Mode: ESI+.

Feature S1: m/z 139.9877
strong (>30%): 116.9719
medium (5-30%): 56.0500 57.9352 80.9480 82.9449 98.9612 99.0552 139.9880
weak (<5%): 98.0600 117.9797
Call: Likely inorganic or metal-containing ion. This scan alone may not settle the call. Estimated probability 0.78. Observed at 6.7 min.

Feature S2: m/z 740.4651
strong (>30%): 89.0597 [C4H9O2+ (*CCOCCO)] 133.0858
medium (5-30%): 87.0440 [C4H7O2+] 177.1121
weak (<5%): 69.0676 80.9479 131.0704 [C6H11O3+] 145.0725
Call: Likely HO-PEG16-OH, OCCOCCOCCOCCOCCOCCOCCOCCOCCOCCOCCOCCOCCOCCOCCOCCO (C32H66O17, [M+NH4]+). Class: Organooxygen compounds. Estimated probability 0.83. Observed at 6.6 min.
Chance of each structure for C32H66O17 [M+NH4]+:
HO-PEG16-OH, OCCOCCOCCOCCOCCOCCOCCOCCOCCOCCOCCOCCOCCOCCOCCOCCO, p=0.83
not listed, p=0.17

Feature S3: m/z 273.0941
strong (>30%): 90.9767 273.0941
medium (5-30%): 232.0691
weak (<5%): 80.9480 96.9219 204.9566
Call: Tentative composition C10H18NaO7+. Another ion of the same compound would help confirm this. Observed at 6.6 min.

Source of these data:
Source given for the study: environmental samples
MS platform: Q Exactive
Preparation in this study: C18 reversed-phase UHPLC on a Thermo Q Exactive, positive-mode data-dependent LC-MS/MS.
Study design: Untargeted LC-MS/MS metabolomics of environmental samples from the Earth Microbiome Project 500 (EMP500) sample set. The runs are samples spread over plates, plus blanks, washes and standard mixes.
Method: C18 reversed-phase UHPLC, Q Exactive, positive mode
Data set: EMP 500 Metabolomics
Keywords: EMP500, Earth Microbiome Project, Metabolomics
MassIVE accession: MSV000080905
